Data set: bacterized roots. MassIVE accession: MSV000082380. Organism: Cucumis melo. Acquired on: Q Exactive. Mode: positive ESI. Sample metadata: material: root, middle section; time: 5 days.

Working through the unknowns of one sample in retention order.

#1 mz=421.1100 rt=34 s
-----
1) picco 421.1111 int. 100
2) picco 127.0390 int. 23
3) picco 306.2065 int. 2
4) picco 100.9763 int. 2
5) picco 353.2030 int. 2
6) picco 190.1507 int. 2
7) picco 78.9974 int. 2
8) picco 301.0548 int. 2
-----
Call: Best ion formula, uncertain: C15H26KO11+. Another ion of the same compound would help confirm this.
Peak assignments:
421.1111 C15H26KO11+ (precursor)
127.0390 C6H7O3+

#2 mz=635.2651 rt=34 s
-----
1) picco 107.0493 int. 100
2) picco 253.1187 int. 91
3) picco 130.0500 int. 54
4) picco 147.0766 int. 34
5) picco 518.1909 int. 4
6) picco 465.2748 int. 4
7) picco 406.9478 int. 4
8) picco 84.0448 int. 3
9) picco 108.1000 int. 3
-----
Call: Low-mass fragments fit 147.0766 C5H11N2O3+, 130.0500 C5H8NO3+, 107.0493 C7H7O+.

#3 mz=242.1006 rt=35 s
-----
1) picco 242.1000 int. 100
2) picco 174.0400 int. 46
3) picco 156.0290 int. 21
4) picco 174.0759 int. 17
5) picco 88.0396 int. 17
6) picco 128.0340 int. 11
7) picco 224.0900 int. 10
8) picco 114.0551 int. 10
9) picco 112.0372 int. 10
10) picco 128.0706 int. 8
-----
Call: Composition C9H17NNaO5+; not identified further.
Peak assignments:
242.1000 C9H17NNaO5+ (precursor)
224.0900 C9H15NNaO4+ (H2O lost)
174.0759 C7H12NO4+ (C2H5NaO lost)
128.0706 C6H10NO2+ (C3H7NaO3 lost)
128.0340 C5H6NO3+ (C4H11NaO2 lost)
114.0551 C5H8NO2+ (C4H9NaO3 lost)
112.0372 C3H7NNaO2+ (C6H10O3 lost)
88.0396 C3H6NO2+ (C6H11NaO3 lost)

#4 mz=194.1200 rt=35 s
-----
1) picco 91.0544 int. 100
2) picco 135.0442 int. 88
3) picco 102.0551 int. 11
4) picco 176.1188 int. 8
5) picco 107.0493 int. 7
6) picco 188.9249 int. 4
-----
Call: Unassigned.

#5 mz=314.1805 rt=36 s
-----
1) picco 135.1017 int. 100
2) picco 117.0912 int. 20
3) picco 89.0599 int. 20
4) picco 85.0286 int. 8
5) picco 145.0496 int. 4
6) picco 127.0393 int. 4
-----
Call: Best ion formula, uncertain: C12H28NO8+.
Peak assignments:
135.1017 C6H15O3+ (C6H13NO5 lost)
117.0912 C6H13O2+ (C6H15NO6 lost)
89.0599 C4H9O2+
85.0286 C4H5O2+

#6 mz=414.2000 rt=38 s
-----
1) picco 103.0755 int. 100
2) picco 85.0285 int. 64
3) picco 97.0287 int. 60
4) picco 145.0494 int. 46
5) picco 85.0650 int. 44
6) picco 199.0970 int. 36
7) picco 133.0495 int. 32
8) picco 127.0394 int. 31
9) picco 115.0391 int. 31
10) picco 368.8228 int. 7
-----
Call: Low-mass fragments fit 133.0495 C5H9O4+, 127.0394 C6H7O3+, 115.0391 C5H7O3+, 103.0755 C5H11O2+, 97.0287 C5H5O2+, 85.0650 C5H9O+, 85.0285 C4H5O2+.

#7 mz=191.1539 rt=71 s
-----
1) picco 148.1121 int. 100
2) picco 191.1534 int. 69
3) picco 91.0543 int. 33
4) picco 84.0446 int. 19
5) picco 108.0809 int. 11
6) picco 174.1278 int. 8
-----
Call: Best ion formula, uncertain: C12H19N2+.
Peak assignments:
191.1534 C12H19N2+ (precursor)
174.1278 C12H16N+ (NH3 lost)
148.1121 C10H14N+ (C2H5N lost)
108.0809 C7H10N+ (C5H9N lost)
91.0543 C7H7+ (C5H12N2 lost)

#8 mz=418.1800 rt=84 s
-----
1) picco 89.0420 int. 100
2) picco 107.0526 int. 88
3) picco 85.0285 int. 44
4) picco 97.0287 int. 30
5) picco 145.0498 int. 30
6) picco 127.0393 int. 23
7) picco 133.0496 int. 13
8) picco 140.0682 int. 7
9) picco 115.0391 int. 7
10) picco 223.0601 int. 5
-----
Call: Low-mass fragments fit 145.0498 C6H9O4+, 133.0496 C5H9O4+, 127.0393 C6H7O3+, 115.0391 C5H7O3+, 97.0287 C5H5O2+, 85.0285 C4H5O2+.

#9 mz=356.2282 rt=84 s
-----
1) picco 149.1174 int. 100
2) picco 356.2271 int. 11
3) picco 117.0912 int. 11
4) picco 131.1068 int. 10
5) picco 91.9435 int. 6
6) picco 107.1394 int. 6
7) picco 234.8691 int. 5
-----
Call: Formula candidates: C15H34NO8+ (score 0.63, explains 70%). The first would be C15H30O8 as [M+NH4]+. Assuming C15H34NO8+: assigned ions: 149.1174 C7H17O3+, 131.1068 C7H15O2+, 117.0912 C6H13O2+.

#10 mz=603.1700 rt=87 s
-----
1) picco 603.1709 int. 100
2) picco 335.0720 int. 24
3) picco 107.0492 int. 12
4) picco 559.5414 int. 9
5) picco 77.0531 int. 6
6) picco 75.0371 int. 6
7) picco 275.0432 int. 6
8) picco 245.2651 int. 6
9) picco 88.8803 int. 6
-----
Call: Best ion formula, uncertain: C27H32NaO14+.

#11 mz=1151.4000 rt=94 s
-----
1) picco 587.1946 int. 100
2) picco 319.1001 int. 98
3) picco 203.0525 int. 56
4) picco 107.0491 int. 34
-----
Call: Composition C48H72NaO30+; not identified further.
Peak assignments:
319.1001 C11H20NaO9+
203.0525 C6H12NaO6+
107.0491 C7H7O+

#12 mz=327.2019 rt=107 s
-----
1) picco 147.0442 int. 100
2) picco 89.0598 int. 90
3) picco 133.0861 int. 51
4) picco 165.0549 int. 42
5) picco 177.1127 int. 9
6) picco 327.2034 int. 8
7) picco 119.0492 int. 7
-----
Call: [M+H]+ of C14H30O8, probably heptaethylene glycol, OCCOCCOCCOCCOCCOCCOCCO. Class: Organooxygen compounds.
Structure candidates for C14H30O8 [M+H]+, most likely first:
heptaethylene glycol, OCCOCCOCCOCCOCCOCCOCCO: 89%
something else: 11%
Peak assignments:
327.2034 C14H31O8+ (precursor)
177.1127 C8H17O4+ (C6H14O4 lost)
165.0549 C9H9O3+ (C5H22O5 lost)
147.0442 C9H7O2+ (C5H24O6 lost)
133.0861 C6H13O3+ (C8H18O5 lost)
119.0492 C8H7O+
89.0598 C4H9O2+

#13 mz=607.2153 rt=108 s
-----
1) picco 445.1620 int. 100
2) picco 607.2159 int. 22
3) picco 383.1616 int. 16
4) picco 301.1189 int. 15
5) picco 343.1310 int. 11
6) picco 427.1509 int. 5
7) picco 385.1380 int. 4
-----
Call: Precursor loses C6H10O5 to 445.1620.

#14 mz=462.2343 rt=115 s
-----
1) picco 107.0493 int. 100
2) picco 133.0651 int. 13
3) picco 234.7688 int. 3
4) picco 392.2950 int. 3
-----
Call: Best ion formula, uncertain: C21H36NO10+.
Peak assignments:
133.0651 C9H9O+
107.0493 C7H7O+

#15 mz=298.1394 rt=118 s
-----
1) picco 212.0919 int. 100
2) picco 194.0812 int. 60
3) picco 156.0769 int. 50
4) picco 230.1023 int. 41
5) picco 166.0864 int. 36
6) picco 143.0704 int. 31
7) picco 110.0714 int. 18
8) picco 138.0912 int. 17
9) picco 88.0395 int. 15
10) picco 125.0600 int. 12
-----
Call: Formula candidates: C13H20N3O5+ (score 0.09, explains 92%). Low-mass fragments fit 156.0769 C6H10N3O2+, 143.0704 C7H11O3+, 138.0912 C8H12NO+, 125.0600 C7H9O2+, 110.0714 C5H8N3+, 88.0395 C3H6NO2+.

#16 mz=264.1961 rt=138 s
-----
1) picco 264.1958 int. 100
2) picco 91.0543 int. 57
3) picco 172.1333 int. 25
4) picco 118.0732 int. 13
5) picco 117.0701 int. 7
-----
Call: Ion C16H26NO2+, likely [M]+ of C16H26NO2; structure open.
Structure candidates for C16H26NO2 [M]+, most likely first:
C[N+](C)(CCCCCCC(=O)O)Cc1ccccc1 (in silico): 15%
something else: 85%
Peak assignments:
264.1958 C16H26NO2+ (precursor)
172.1333 C9H18NO2+ (C7H8 lost)
117.0701 C9H9+ (C7H17NO2 lost)
91.0543 C7H7+ (C9H19NO2 lost)

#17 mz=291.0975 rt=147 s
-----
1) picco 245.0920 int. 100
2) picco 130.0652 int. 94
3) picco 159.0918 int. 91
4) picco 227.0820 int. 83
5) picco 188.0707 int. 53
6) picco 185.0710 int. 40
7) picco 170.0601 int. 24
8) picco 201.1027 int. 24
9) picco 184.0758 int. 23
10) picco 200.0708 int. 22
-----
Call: [M+H]+ of C14H14N2O5; best candidate, uncertain: Malonyltryptophan, O=C(O)CC(=O)NC(Cc1c[nH]c2ccccc12)C(=O)O.
Structure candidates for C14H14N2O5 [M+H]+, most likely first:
Malonyltryptophan, O=C(O)CC(=O)NC(Cc1c[nH]c2ccccc12)C(=O)O: 68%
something else: 32%
Peak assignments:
245.0920 C13H13N2O3+ (CH2O2 lost)
227.0820 C13H11N2O2+ (CH2O2 + H2O lost)
201.1027 C12H13N2O+ (C2H2O4 lost)
200.0708 C12H10NO2+ (C2H5NO3 lost)
188.0707 C11H10NO2+ (C3H5NO3 lost)
185.0710 C11H9N2O+ (C3H6O4 lost)
184.0758 C12H10NO+ (C2H5NO4 lost)
170.0601 C11H8NO+ (C3H7NO4 lost)
159.0918 C10H11N2+ (C4H4O5 lost)
130.0652 C9H8N+ (C5H7NO5 lost)

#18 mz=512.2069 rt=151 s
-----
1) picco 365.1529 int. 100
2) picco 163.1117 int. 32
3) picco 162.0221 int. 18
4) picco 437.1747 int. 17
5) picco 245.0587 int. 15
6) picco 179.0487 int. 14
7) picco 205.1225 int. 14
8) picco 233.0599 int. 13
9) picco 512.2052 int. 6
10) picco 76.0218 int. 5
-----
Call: Ion C23H34N3O8S+, likely [M+H]+ of C23H33N3O8S; structure open.
Structure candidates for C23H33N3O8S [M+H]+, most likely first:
CCCC(SCC(NC(=O)CCC(N)C(=O)O)C(=O)NCC(=O)O)C1(C)OC(=O)C2=C1CCC=C2: 15%
CC(C)(C)c1ccc(C(CC(=O)O)SCC(NC(=O)CCC(N)C(=O)O)C(=O)NCC(=O)O)cc1 (in silico): 5%
something else: 80%
Peak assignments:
512.2052 C23H34N3O8S+ (precursor)
437.1747 C21H29N2O6S+ (C2H5NO2 lost)
365.1529 C18H25N2O4S+ (C5H9NO4 lost)
245.0587 C9H13N2O4S+
205.1225 C13H17O2+
163.1117 C11H15O+
162.0221 C5H8NO3S+
76.0218 C2H6NS+

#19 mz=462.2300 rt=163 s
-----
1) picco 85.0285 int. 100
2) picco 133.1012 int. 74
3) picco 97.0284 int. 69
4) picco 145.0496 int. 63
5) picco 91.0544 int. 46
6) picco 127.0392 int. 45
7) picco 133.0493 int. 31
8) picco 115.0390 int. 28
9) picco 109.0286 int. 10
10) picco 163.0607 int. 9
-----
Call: Low-mass fragments fit 163.0607 C6H11O5+, 145.0496 C6H9O4+, 133.1012 C10H13+, 127.0392 C6H7O3+, 115.0390 C5H7O3+, 109.0286 C6H5O2+, 97.0284 C5H5O2+, 91.0544 C7H7+, 85.0285 C4H5O2+.

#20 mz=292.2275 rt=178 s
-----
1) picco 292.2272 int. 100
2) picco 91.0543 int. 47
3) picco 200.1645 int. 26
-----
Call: Ion C18H30NO2+, likely [M+H]+ of C18H29NO2; structure open.
Peak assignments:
292.2272 C18H30NO2+ (precursor)
200.1645 C11H22NO2+ (C7H8 lost)
91.0543 C7H7+

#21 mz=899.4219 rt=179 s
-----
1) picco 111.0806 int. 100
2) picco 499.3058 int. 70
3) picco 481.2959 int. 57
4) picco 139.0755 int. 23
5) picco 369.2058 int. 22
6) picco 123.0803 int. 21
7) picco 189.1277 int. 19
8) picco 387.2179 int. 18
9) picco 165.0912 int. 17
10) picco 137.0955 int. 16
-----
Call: Low-mass fragments fit 139.0755 C8H11O2+, 123.0803 C8H11O+, 111.0806 C7H11O+.

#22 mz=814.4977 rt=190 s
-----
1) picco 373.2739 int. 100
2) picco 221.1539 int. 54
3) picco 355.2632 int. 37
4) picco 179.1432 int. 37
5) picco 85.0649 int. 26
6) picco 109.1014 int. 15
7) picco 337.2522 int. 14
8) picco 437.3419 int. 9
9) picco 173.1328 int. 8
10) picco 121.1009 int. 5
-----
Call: Best ion formula, uncertain: C42H72NO14+. Another ion of the same compound would help confirm this.
Peak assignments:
437.3419 C30H45O2+
373.2739 C24H37O3+
355.2632 C24H35O2+
337.2522 C24H33O+
221.1539 C14H21O2+
179.1432 C12H19O+
173.1328 C13H17+
121.1009 C9H13+
109.1014 C8H13+
85.0649 C5H9O+

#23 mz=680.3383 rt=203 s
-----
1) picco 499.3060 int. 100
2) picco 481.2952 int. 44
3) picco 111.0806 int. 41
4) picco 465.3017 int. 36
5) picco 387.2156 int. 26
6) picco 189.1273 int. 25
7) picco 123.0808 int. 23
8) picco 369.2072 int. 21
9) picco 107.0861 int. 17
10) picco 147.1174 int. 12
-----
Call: Low-mass fragments fit 147.1174 C11H15+, 123.0808 C8H11O+, 111.0806 C7H11O+, 107.0861 C8H11+.

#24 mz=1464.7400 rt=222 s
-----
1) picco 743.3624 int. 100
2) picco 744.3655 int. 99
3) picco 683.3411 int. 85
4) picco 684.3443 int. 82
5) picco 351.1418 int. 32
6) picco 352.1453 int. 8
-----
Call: Best ion formula, uncertain: C76H112NaO26+. The selected precursor is its M+1 isotope peak.

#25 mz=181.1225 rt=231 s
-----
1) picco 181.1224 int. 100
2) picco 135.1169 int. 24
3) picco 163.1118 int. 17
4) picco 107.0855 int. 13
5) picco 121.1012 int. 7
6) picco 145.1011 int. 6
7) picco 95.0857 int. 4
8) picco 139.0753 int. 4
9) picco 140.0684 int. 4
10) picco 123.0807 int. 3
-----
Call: [M+H]+ of C11H16O2, probably Dihydroactinidiolide, CC1(C)CCCC2(C)OC(=O)C=C12.
Structure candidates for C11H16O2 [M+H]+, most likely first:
Dihydroactinidiolide, CC1(C)CCCC2(C)OC(=O)C=C12: 83%
something else: 17%
Peak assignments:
181.1224 C11H17O2+ (precursor)
163.1118 C11H15O+ (H2O lost)
145.1011 C11H13+ (2 H2O lost)
139.0753 C8H11O2+ (C3H6 lost)
135.1169 C10H15+ (CH2O2 lost)
123.0807 C8H11O+ (C3H6O lost)
121.1012 C9H13+ (C2H4O2 lost)
107.0855 C8H11+ (C3H6O2 lost)
95.0857 C7H11+ (C4H6O2 lost)

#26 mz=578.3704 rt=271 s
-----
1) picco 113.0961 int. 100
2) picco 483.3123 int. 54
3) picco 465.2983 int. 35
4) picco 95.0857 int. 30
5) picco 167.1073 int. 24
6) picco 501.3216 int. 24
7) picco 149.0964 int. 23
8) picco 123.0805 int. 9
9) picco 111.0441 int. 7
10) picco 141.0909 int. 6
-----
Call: [M+NH4]+ of C32H48O8, probably Dihydrocucurbitacin b, CC(=O)OC(C)(C)CCC(=O)C(C)(O)C1C(O)CC2(C)C3CC=C4C(CC(O)C(=O)C4(C)C)C3(C)C(=O)CC12C.
Structure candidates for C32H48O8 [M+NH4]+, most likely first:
Dihydrocucurbitacin b, CC(=O)OC(C)(C)CCC(=O)C(C)(O)C1C(O)CC2(C)C3CC=C4C(CC(O)C(=O)C4(C)C)C3(C)C(=O)CC12C: 74%
CC(=O)OC(C)(C)CCC(=O)C(C)(O)C1C(O)CC2(C)C3C=CC45OCC3(C(=O)CC12C)C4CCC(O)C5(C)C: 9%
something else: 17%
Peak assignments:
501.3216 C30H45O6+ (C2H7NO2 lost)
483.3123 C30H43O5+ (C2H9NO3 lost)
167.1073 C10H15O2+
149.0964 C10H13O+
141.0909 C8H13O2+
123.0805 C8H11O+
113.0961 C7H13O+
111.0441 C6H7O2+
95.0857 C7H11+

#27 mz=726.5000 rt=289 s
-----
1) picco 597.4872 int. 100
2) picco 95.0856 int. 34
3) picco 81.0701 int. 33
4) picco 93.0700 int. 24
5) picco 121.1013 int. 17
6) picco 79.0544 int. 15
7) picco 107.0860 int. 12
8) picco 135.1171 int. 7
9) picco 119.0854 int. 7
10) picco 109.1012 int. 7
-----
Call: Low-mass fragments fit 135.1171 C10H15+, 121.1013 C9H13+, 119.0854 C9H11+, 109.1012 C8H13+, 107.0860 C8H11+, 95.0856 C7H11+, 93.0700 C7H9+, 81.0701 C6H9+, 79.0544 C6H7+.

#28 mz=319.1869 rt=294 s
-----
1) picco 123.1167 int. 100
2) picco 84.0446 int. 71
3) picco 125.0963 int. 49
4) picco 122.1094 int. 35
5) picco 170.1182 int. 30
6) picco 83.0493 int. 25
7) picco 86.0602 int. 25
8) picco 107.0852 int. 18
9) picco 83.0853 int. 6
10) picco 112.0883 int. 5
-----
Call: Ion C14H27N2O6+, likely [M+NH4]+ of C14H23NO6; structure open. Another ion of the same compound would help confirm this.
Peak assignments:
170.1182 C9H16NO2+ (C5H11NO4 lost)
125.0963 C8H13O+ (C6H14N2O5 lost)
123.1167 C9H15+ (C5H12N2O6 lost)
107.0852 C8H11+
86.0602 C4H8NO+
84.0446 C4H6NO+
83.0853 C6H11+
83.0493 C5H7O+

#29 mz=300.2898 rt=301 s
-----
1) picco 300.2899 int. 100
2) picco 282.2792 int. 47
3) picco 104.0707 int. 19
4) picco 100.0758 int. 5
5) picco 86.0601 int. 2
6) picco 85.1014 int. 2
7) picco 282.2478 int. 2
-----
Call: A weak lead: SPB 18:1;O2, C18H37NO2, [M+H]+.
Peak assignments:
300.2899 C18H38NO2+ (precursor)
282.2792 C18H36NO+ (H2O lost)
104.0707 C4H10NO2+ (C14H28 lost)
100.0758 C5H10NO+

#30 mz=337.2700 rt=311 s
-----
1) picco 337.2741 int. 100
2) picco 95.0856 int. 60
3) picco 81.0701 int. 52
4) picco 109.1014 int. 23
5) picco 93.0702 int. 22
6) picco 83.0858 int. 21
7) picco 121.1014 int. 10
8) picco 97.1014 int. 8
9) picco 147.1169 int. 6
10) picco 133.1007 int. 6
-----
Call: Formula candidates: C16H37N2O5+ (score 0.23, explains 77%). Low-mass fragments fit 121.1014 C9H13+, 109.1014 C8H13+, 97.1014 C7H13+, 95.0856 C7H11+, 93.0702 C7H9+, 83.0858 C6H11+, 81.0701 C6H9+.

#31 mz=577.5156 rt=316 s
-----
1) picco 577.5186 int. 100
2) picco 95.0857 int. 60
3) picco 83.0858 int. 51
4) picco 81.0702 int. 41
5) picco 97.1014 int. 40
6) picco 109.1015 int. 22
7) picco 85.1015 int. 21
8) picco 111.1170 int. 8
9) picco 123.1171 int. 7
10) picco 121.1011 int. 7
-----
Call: Low-mass fragments fit 123.1171 C9H15+, 121.1011 C9H13+, 111.1170 C8H15+, 109.1015 C8H13+, 97.1014 C7H13+, 95.0857 C7H11+, 85.1015 C6H13+, 83.0858 C6H11+, 81.0702 C6H9+.

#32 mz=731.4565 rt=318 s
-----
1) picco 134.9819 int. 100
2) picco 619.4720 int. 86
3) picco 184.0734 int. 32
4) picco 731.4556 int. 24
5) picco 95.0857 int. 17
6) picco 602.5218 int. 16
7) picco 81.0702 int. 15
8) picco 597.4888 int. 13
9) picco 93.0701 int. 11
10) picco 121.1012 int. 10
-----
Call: Low-mass fragments fit 121.1012 C9H13+, 95.0857 C7H11+, 93.0701 C7H9+, 81.0702 C6H9+.

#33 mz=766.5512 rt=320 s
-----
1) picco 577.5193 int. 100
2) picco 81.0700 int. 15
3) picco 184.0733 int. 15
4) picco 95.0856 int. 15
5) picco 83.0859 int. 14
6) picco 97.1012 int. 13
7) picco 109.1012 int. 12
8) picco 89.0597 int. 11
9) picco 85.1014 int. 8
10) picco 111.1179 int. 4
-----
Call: Low-mass fragments fit 109.1012 C8H13+, 97.1012 C7H13+, 95.0856 C7H11+, 89.0597 C4H9O2+, 85.1014 C6H13+, 83.0859 C6H11+, 81.0700 C6H9+.

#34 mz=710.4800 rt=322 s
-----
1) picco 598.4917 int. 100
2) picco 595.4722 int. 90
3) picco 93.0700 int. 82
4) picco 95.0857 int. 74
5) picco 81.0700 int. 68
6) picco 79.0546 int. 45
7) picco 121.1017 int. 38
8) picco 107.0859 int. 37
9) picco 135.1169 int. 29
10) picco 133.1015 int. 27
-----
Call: Low-mass fragments fit 135.1169 C10H15+, 133.1015 C10H13+, 121.1017 C9H13+, 107.0859 C8H11+, 95.0857 C7H11+, 93.0700 C7H9+, 81.0700 C6H9+, 79.0546 C6H7+.
